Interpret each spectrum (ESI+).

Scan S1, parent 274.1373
20-100%: [190.097 [C10H12N3O+ (CH8O4 lost)], 238.124, 95.060 [C5H7N2+ (C6H13NO5 lost)], 112.087 [C5H10N3+ (C6H10O5 lost)], 143.030, 108.055 [C5H6N3+ (C6H14O5 lost)], 194.094, 256.144, 154.048 [C7H8NO3+ (C4H12N2O2 lost)], 126.056 [C6H8NO2+ (C5H12N2O3 lost)], 83.064]
5-20%: [154.088, 83.058, 81.034 [C5H5O+ (C6H15N3O4 lost)], 128.953, 106.088 [C4H12NO2+ (C7H8N2O3 lost)], 202.101, 220.108 [C11H14N3O2+ (3 H2O lost)]]
-> C11H20N3O5+; most likely C11H19N3O5 as [M+H]+. No structure assigned. This scan alone may not settle the call. Retention 6.9 min.

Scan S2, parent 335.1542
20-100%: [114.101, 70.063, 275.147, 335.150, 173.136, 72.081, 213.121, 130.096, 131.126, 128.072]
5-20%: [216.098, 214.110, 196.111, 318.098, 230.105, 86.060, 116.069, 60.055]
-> Low-mass fragments fit 128.072 C6H10NO2+, 116.069 C5H10NO2+, 86.060 C4H8NO+, 72.081 C4H10N+, 70.063 C4H8N+. Commonly read as 70.063 (proline immonium), though other structures fit. No confident formula. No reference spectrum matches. Retention 6.9 min.

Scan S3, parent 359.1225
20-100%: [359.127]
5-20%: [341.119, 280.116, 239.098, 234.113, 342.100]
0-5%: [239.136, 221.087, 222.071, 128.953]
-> Formula candidates: C15H23N2O6S+ 0.13. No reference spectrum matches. Retention 6.9 min.

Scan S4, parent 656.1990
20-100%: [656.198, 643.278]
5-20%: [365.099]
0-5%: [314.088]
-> Best ion formula, uncertain: C23H39NNaO19+. Retention 6.9 min.

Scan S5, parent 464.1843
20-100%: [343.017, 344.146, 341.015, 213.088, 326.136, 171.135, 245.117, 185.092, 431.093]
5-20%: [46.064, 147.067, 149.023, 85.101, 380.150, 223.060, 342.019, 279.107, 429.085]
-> Low-mass fragments fit 85.101 C6H13+, 46.064 C2H8N+. No confident formula. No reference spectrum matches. Retention 7.0 min.

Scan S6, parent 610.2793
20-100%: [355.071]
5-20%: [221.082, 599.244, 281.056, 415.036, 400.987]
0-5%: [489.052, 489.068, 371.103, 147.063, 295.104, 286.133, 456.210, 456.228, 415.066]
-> Reads as siloxane background ion. Retention 7.0 min.

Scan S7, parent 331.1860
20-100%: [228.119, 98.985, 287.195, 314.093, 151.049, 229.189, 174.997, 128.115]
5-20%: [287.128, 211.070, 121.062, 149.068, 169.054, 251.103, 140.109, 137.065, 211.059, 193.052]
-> Precursor loses CO2 to 287.195. No confident formula. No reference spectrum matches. Retention 7.0 min.

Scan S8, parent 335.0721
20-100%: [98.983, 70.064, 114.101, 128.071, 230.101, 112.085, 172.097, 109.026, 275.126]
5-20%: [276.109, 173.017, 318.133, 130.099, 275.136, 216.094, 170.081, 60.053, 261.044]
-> Low-mass fragments fit 70.064 C4H8N+. Commonly read as 70.064 (proline immonium), though other structures fit. No confident formula. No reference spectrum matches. Retention 7.0 min.

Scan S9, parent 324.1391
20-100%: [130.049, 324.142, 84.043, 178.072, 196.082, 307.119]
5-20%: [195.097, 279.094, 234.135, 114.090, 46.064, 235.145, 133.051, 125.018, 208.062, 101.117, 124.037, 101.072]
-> Precursor loses C5H7NO3 to 195.097. Low-mass fragments fit 101.072 C4H9N2O+, 46.064 C2H8N+. No confident formula. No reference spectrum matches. Retention 7.0 min.

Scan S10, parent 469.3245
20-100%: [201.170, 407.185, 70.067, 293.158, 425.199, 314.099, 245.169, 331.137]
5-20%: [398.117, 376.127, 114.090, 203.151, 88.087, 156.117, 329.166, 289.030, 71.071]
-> Low-mass fragments fit 88.087 C3H10N3+, 70.067 C4H8N+. Commonly read as 70.067 (proline immonium), though other structures fit. No confident formula. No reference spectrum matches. Retention 7.0 min.

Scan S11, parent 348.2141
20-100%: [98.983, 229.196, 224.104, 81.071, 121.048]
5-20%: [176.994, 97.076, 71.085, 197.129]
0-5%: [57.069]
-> Low-mass fragments fit 81.071 C6H9+, 71.085 C5H11+. No confident formula. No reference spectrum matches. Retention 7.0 min.

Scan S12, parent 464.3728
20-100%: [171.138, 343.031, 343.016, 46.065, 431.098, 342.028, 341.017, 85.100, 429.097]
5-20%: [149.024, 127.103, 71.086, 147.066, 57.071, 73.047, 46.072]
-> Best ion formula, uncertain: C28H50NO4+. Some main peaks are unassigned, so the spectrum may be mixed. Retention 7.0 min.

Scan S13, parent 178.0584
20-100%: [110.072 [C5H8N3+ histidine immonium], 83.061 [C4H7N2+ (piece *Cc1c[nH]cn1)], 82.050, 132.056, 93.046 [C5H5N2+ (CH4NNaO2 lost)], 68.049 [C4H6N+ (C2H3N2NaO2 lost)]]
5-20%: [78.033, 95.061 [C5H7N2+ (CH2NNaO2 lost)], 93.042 [C3H6N2Na+ (C3H3NO2 lost)]]
0-5%: [88.020, 70.064]
-> [M+Na]+ of C6H9N3O2, probably histidine, NC(Cc1c[nH]cn1)C(=O)O. Class: Carboxylic acids and derivatives. This ion alone may not settle the call. Retention 7.0 min.

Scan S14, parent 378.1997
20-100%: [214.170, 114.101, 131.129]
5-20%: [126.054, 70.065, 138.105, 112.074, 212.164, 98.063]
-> Low-mass fragments fit 131.129 C5H15N4+, 70.065 C4H8N+. Formula candidates: C19H28N3O5+ 0.13. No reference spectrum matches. Retention 7.0 min.

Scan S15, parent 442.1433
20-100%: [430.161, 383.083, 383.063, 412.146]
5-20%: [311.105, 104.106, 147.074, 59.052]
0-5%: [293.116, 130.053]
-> Low-mass fragments fit 147.074 C5H11N2O3+, 104.106 C5H14NO+. No confident formula. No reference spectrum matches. Retention 7.0 min.

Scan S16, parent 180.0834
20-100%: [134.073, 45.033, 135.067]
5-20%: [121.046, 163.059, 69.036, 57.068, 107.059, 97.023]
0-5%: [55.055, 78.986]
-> Precursor loses NH3 to 163.059. No confident formula. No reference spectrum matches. Retention 7.1 min.

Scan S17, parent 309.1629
20-100%: [130.050 [C5H8NO3+ (C7H17NO4 lost)], 208.062, 225.087 [C10H13N2O4+ (C2H12O3 lost)], 192.064 [C10H10NO3+ (C2H15NO4 lost)], 273.110, 97.028 [C5H5O2+], 238.073, 209.097]
5-20%: [84.044 [C4H6NO+], 162.053 [C9H8NO2+ (C3H17NO5 lost)], 180.067, 142.050 [C6H8NO3+ (C6H17NO4 lost)], 256.082, 226.073, 194.079 [C10H12NO3+ (C2H13NO4 lost)], 227.100, 126.057, 164.075]
-> C12H25N2O7+; most likely C12H24N2O7 as [M+H]+. No structure assigned. Retention 7.1 min.

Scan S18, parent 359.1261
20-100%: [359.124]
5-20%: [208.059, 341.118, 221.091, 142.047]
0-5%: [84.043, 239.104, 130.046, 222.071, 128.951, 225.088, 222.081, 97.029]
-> Precursor loses H2O to 341.118. No confident formula. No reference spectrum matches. Retention 7.1 min.

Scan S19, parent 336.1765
20-100%: [114.091 [C6H12NO+], 113.106 [C6H13N2+], 172.146, 70.065 [C4H8N+], 216.137, 300.151 [C13H22N3O5+ (2 H2O lost)], 256.166 [C12H22N3O3+ (CH4O4 lost)], 84.080 [C5H10N+]]
5-20%: [198.115, 128.069 [C6H10NO2+], 111.090 [C6H11N2+], 72.081 [C4H10N+], 260.118, 171.074, 46.063, 216.117, 115.108, 157.054]
-> Best ion formula, uncertain: C13H26N3O7+. This ion alone may not settle the call. Retention 7.1 min.

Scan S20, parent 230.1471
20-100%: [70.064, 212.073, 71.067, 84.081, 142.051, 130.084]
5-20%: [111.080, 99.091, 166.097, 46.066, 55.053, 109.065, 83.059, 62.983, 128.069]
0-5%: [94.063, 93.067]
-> Low-mass fragments fit 99.091 C5H11N2+, 70.064 C4H8N+, 55.053 C4H7+, 46.066 C2H8N+. Commonly read as 70.064 (proline immonium), though other structures fit. No confident formula. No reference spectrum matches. Retention 7.1 min.

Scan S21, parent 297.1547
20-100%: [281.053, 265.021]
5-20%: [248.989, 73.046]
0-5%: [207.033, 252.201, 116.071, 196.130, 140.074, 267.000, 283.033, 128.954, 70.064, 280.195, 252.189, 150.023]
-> Reads as siloxane background ion. Retention 7.1 min.

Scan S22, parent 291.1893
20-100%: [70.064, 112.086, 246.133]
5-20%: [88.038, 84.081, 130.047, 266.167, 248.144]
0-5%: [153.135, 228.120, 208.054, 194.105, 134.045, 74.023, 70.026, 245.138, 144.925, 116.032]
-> Precursor loses C2H7N to 246.133. Low-mass fragments fit 88.038 C3H6NO2+, 84.081 C5H10N+, 70.064 C4H8N+. Commonly read as 70.064 (proline immonium), though other structures fit. No confident formula. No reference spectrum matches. Retention 7.2 min.

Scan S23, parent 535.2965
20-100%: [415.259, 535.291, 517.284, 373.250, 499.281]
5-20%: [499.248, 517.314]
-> Precursor loses H2O to 517.284. Formula candidates: C26H44N2NaO8+ 0.11; C32H43N2O3S+ 0.09. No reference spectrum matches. Retention 7.2 min.

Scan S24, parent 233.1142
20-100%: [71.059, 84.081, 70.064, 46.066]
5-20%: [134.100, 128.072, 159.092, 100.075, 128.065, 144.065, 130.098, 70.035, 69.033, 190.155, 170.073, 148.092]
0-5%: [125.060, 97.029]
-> Low-mass fragments fit 84.081 C5H10N+, 71.059 C3H7N2+, 70.064 C4H8N+, 46.066 C2H8N+. Commonly read as 84.081 (lysine or pipecolate immonium), 70.064 (proline immonium), though other structures fit. No confident formula. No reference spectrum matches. Retention 7.2 min.

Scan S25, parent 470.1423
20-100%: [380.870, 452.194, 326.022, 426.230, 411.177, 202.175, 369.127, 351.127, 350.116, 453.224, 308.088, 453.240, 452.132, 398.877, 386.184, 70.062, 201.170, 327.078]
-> Precursor loses H2O to 452.132, C6H10O5 to 308.088. No confident formula. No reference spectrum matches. Retention 7.2 min.

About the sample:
Study design: Metabolites in vinegar were profiled by UPLC-QTOF-MS.
Preparation in this study: UPLC-QTOF-MS of vinegar, positive mode.
This injection: run type: pooled QC; method: positive mode UPLC-QTOF
Project: Analysis of metabolites in vinegar using UPLC-Qtof-MS
Repository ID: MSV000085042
